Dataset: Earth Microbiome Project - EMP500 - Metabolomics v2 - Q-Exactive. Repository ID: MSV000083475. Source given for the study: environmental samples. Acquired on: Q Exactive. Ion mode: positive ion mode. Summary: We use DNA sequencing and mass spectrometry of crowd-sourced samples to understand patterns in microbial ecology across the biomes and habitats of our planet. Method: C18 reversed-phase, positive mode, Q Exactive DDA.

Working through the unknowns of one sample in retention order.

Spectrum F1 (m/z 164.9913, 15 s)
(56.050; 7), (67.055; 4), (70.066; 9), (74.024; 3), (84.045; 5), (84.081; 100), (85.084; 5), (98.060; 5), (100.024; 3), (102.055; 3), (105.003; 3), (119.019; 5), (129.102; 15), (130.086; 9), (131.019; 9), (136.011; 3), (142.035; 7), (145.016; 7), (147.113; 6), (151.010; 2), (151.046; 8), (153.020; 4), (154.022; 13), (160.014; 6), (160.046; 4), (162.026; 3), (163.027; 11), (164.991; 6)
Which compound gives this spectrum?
Formula: undetermined. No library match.

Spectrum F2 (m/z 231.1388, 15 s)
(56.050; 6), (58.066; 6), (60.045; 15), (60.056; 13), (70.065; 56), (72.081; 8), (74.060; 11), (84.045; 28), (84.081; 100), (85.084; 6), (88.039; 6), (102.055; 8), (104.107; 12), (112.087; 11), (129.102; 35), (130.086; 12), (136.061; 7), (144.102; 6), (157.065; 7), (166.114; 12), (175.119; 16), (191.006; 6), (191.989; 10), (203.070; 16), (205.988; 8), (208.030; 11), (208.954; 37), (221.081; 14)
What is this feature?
Small ions: 112.087 C5H10N3+, 84.081 C5H10N+, 72.081 C4H10N+, 70.065 C4H8N+, 58.066 C3H8N+, 56.050 C3H6N+. Possible markers: 84.081 (lysine or pipecolate immonium), 70.065 (proline immonium). Formula: undetermined. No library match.

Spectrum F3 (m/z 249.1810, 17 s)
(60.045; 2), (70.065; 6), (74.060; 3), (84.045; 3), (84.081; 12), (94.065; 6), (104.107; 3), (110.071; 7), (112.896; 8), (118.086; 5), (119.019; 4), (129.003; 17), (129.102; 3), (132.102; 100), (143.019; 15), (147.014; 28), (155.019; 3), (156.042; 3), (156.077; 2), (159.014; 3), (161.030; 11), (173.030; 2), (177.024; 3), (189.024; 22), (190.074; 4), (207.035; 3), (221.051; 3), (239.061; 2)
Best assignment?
Ion formula probably C11H25N2O4+.
Annotated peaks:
- m/z 132.102 C6H14NO2+
- m/z 118.086 C5H12NO2+
- m/z 94.065 C6H8N+
- m/z 84.081 C5H10N+
- m/z 70.065 C4H8N+

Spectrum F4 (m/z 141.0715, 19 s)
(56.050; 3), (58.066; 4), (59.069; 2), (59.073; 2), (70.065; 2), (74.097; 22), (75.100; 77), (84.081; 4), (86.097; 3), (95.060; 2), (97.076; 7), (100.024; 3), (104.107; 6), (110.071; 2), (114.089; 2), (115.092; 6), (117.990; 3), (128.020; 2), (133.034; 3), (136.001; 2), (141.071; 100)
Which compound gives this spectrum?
Formula: undetermined. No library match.

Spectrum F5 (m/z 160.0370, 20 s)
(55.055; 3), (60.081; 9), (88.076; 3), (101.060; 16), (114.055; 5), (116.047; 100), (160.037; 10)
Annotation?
C7H7NNaO2+; most likely C7H7NO2 as [M+Na]+. No structure assigned.
Annotated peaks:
- m/z 160.037 C7H7NNaO2+ precursor
- m/z 116.047 C6H7NNa+
Candidates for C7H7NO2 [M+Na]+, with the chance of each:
- 2-Pyridylacetic acid, O=C(O)Cc1ccccn1 7%
- phenylcarbamic acid, O=C(O)Nc1ccccc1 5%
- not listed 88%

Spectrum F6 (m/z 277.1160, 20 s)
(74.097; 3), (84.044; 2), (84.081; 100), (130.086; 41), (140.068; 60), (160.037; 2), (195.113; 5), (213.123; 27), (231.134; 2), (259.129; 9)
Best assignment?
Ion formula probably C12H18N2NaO4+.
Annotated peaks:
- m/z 213.123 C10H17N2O3+
- m/z 195.113 C10H15N2O2+
- m/z 140.068 C5H11NNaO2+
- m/z 130.086 C6H12NO2+
- m/z 84.081 C5H10N+

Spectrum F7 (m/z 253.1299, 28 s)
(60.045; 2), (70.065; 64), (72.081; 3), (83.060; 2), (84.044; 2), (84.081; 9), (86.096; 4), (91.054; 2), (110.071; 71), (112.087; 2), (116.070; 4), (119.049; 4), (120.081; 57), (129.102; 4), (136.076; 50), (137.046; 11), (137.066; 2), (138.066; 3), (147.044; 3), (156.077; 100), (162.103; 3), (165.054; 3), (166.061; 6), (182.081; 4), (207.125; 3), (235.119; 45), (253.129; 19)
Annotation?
[M+H]+ of C11H16N4O3; probably Pro-His, O=C(O)C(Cc1cnc[nH]1)NC(=O)C1CCCN1 or a near isomer. Class: Carboxylic acids and derivatives.
Annotated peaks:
- m/z 253.129 C11H17N4O3+ precursor
- m/z 235.119 C11H15N4O2+
- m/z 182.081 C9H12NO3+
- m/z 166.061 C7H8N3O2+
- m/z 156.077 C6H10N3O2+
- m/z 137.046 C5H5N4O+
- m/z 136.076 C8H10NO+
- m/z 129.102 C6H13N2O+
- m/z 120.081 C8H10N+
- m/z 110.071 C5H8N3+
- m/z 86.096 C5H12N+
- m/z 84.081 C5H10N+
- m/z 70.065 C4H8N+
Candidates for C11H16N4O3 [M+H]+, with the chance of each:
- Pro-His, O=C(O)C(Cc1cnc[nH]1)NC(=O)C1CCCN1 74%
- Histidylproline, NC(Cc1c[nH]cn1)C(=O)N1CCCC1C(=O)O 7%
- not listed 19%

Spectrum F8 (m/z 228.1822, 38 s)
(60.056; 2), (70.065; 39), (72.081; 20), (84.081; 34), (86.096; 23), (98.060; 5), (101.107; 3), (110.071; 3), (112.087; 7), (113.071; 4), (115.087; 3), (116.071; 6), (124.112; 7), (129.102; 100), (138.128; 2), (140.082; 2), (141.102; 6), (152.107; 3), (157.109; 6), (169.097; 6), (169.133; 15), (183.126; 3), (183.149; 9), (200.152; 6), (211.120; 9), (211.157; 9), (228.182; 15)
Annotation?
Ion formula probably C10H22N5O+. The call may need more than this one scan.
Annotated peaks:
- m/z 228.182 C10H22N5O+ precursor
- m/z 169.133 C9H17N2O+
- m/z 157.109 C6H13N4O+
- m/z 141.102 C7H13N2O+
- m/z 129.102 C6H13N2O+
- m/z 124.112 C8H14N+
- m/z 112.087 C5H10N3+
- m/z 98.060 C5H8NO+
- m/z 86.096 C5H12N+
- m/z 84.081 C5H10N+
- m/z 72.081 C4H10N+
- m/z 70.065 C4H8N+
Candidates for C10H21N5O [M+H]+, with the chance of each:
- N=C(N)NCCCCNC(=O)C1CCCN1 (in silico) 10%
- not listed 90%

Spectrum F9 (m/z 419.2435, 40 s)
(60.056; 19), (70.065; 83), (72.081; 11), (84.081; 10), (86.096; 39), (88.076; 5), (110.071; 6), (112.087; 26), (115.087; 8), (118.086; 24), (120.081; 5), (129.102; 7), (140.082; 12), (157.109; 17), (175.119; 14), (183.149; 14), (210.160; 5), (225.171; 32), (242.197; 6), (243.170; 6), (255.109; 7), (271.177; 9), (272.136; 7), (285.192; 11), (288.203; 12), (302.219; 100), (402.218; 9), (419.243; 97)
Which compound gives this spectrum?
Tentatively Arg-Met-Ile, CCC(C)C(NC(=O)C(CCSC)NC(=O)C(N)CCCN=C(N)N)C(=O)O or a related isomer (C17H34N6O4S, [M+H]+).
Annotated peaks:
- m/z 419.243 C17H35N6O4S+ precursor
- m/z 402.218 C17H32N5O4S+
- m/z 302.219 C13H28N5O3+
- m/z 288.203 C12H26N5O3+
- m/z 285.192 C13H25N4O3+
- m/z 272.136 C10H18N5O4+
- m/z 271.177 C12H23N4O3+
- m/z 255.109 C10H15N4O4+
- m/z 243.170 C12H23N2O3+
- m/z 242.197 C11H24N5O+
- m/z 225.171 C11H21N4O+
- m/z 210.160 C11H20N3O+
- m/z 183.149 C10H19N2O+
- m/z 175.119 C6H15N4O2+
- m/z 157.109 C6H13N4O+
- m/z 140.082 C6H10N3O+
- m/z 129.102 C6H13N2O+
- m/z 120.081 C8H10N+
- m/z 118.086 C5H12NO2+
- m/z 115.087 C5H11N2O+
- m/z 112.087 C5H10N3+
- m/z 110.071 C5H8N3+
- m/z 88.076 C4H10NO+
- m/z 86.096 C5H12N+
- m/z 84.081 C5H10N+
- m/z 72.081 C4H10N+
- m/z 70.065 C4H8N+

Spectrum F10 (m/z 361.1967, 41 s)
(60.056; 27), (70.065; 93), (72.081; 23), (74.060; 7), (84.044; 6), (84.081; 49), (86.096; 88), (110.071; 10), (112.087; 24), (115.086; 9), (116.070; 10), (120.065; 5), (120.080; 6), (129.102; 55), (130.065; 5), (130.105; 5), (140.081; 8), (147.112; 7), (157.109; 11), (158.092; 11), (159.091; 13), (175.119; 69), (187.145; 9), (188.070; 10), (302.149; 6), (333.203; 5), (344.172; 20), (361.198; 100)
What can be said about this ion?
Ion formula probably C17H25N6O3+.
Annotated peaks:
- m/z 361.198 C17H25N6O3+ precursor
- m/z 344.172 C17H22N5O3+
- m/z 333.203 C16H25N6O2+
- m/z 302.149 C16H20N3O3+
- m/z 188.070 C11H10NO2+
- m/z 187.145 C9H19N2O2+
- m/z 175.119 C6H15N4O2+
- m/z 159.091 C10H11N2+
- m/z 158.092 C6H12N3O2+
- m/z 157.109 C6H13N4O+
- m/z 147.112 C6H15N2O2+
- m/z 140.081 C6H10N3O+
- m/z 130.065 C9H8N+
- m/z 129.102 C6H13N2O+
- m/z 120.080 C8H10N+
- m/z 120.065 C4H10NO3+
- m/z 116.070 C5H10NO2+
- m/z 115.086 C5H11N2O+
- m/z 112.087 C5H10N3+
- m/z 110.071 C5H8N3+
- m/z 86.096 C5H12N+
- m/z 84.081 C5H10N+
- m/z 84.044 C4H6NO+
- m/z 74.060 C3H8NO+
- m/z 72.081 C4H10N+
- m/z 70.065 C4H8N+
Candidates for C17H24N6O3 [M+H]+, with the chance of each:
- N=C(N)NCCCC(N)C(=O)NC(Cc1c[nH]c2ccccc12)C(=O)O 39%
- tryptophylarginine, NC(N)=NCCCC(NC(=O)C(N)Cc1c[nH]c2ccccc12)C(=O)O 3%
- not listed 58%

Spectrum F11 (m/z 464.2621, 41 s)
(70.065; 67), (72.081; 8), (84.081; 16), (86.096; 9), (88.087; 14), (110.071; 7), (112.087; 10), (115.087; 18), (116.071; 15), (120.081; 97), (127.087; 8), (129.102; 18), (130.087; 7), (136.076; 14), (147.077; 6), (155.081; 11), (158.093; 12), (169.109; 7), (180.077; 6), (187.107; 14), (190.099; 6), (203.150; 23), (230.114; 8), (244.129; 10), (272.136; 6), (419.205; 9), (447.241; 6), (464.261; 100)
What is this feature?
Ion formula probably C21H34N7O5+.
Annotated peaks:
- m/z 464.261 C21H34N7O5+ precursor
- m/z 419.205 C19H27N6O5+
- m/z 272.136 C10H18N5O4+
- m/z 244.129 C10H18N3O4+
- m/z 203.150 C8H19N4O2+
- m/z 187.107 C8H15N2O3+
- m/z 180.077 C8H10N3O2+
- m/z 169.109 C7H13N4O+
- m/z 158.093 C6H12N3O2+
- m/z 155.081 C7H11N2O2+
- m/z 147.077 C5H11N2O3+
- m/z 136.076 C8H10NO+
- m/z 130.087 C6H12NO2+
- m/z 129.102 C6H13N2O+
- m/z 127.087 C6H11N2O+
- m/z 120.081 C8H10N+
- m/z 116.071 C5H10NO2+
- m/z 115.087 C5H11N2O+
- m/z 112.087 C5H10N3+
- m/z 110.071 C5H8N3+
- m/z 88.087 C3H10N3+
- m/z 86.096 C5H12N+
- m/z 84.081 C5H10N+
- m/z 72.081 C4H10N+
- m/z 70.065 C4H8N+

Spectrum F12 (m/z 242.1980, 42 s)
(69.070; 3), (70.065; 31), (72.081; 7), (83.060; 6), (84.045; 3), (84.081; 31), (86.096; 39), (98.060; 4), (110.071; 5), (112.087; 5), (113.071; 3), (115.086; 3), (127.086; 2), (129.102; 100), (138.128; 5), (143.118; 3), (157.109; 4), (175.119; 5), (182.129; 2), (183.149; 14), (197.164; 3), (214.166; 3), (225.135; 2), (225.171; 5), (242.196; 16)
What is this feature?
Tentative formulas, best first: C11H24N5O+ 0.77. If right, neutral C11H23N5O, [M+H]+. Under C11H24N5O+: fragment formulas: 225.171 C11H21N4O+, 183.149 C10H19N2O+, 157.109 C6H13N4O+, 138.128 C9H16N+, 129.102 C6H13N2O+, 112.087 C5H10N3+, 110.071 C5H8N3+, 86.096 C5H12N+, 84.081 C5H10N+, 83.060 C4H7N2+, 72.081 C4H10N+, 70.065 C4H8N+. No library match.

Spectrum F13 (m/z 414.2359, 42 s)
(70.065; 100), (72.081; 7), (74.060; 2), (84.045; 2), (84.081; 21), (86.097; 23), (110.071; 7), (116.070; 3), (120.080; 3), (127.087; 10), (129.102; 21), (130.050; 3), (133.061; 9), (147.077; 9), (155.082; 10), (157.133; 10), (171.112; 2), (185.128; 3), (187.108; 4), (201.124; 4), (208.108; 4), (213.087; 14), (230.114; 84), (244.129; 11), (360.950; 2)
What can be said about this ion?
C18H32N5O6+; most likely C18H31N5O6 as [M+H]+. No structure assigned.
Annotated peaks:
- m/z 244.129 C10H18N3O4+
- m/z 230.114 C9H16N3O4+
- m/z 213.087 C9H13N2O4+
- m/z 208.108 C10H14N3O2+
- m/z 201.124 C9H17N2O3+
- m/z 157.133 C8H17N2O+
- m/z 155.082 C7H11N2O2+
- m/z 147.077 C5H11N2O3+
- m/z 133.061 C4H9N2O3+
- m/z 129.102 C6H13N2O+
- m/z 127.087 C6H11N2O+
- m/z 110.071 C5H8N3+
- m/z 86.097 C5H12N+
- m/z 84.081 C5H10N+
- m/z 72.081 C4H10N+
- m/z 70.065 C4H8N+

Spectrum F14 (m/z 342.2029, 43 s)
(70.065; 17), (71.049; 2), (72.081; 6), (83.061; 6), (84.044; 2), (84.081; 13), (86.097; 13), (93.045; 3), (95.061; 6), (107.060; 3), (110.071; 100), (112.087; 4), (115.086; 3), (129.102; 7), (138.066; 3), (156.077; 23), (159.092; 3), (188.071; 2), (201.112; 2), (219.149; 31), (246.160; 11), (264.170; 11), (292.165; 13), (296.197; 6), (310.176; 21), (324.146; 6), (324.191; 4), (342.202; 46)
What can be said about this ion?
Ion formula probably C16H28N3O5+. Another ion of the same compound would help confirm this.
Annotated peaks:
- m/z 342.202 C16H28N3O5+ precursor
- m/z 310.176 C15H24N3O4+
- m/z 296.197 C15H26N3O3+
- m/z 292.165 C15H22N3O3+
- m/z 264.170 C14H22N3O2+
- m/z 246.160 C14H20N3O+
- m/z 219.149 C13H19N2O+
- m/z 156.077 C6H10N3O2+
- m/z 129.102 C6H13N2O+
- m/z 112.087 C5H10N3+
- m/z 110.071 C5H8N3+
- m/z 95.061 C5H7N2+
- m/z 86.097 C5H12N+
- m/z 84.081 C5H10N+
- m/z 83.061 C4H7N2+
- m/z 72.081 C4H10N+
- m/z 70.065 C4H8N+

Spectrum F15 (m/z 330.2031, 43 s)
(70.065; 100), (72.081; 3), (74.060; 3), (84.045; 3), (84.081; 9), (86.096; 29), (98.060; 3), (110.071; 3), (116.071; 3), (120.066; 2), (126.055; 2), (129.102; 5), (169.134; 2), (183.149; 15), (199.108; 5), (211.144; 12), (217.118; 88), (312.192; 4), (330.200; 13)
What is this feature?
Tentatively Ile-Pro-Thr, CCC(C)C(N)C(=O)N1CCCC1C(=O)NC(C(=O)O)C(C)O or a related isomer (C15H27N3O5, [M+H]+).
Annotated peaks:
- m/z 330.200 C15H28N3O5+ precursor
- m/z 312.192 C15H26N3O4+
- m/z 217.118 C9H17N2O4+
- m/z 211.144 C11H19N2O2+
- m/z 199.108 C9H15N2O3+
- m/z 183.149 C10H19N2O+
- m/z 129.102 C6H13N2O+
- m/z 86.096 C5H12N+
- m/z 84.081 C5H10N+
- m/z 70.065 C4H8N+
Candidates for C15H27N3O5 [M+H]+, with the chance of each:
- Ile-Pro-Thr, CCC(C)C(N)C(=O)N1CCCC1C(=O)NC(C(=O)O)C(C)O 61%
- Leu-Pro-Thr, CC(C)CC(N)C(=O)N1CCCC1C(=O)NC(C(=O)O)C(C)O 12%
- not listed 27%
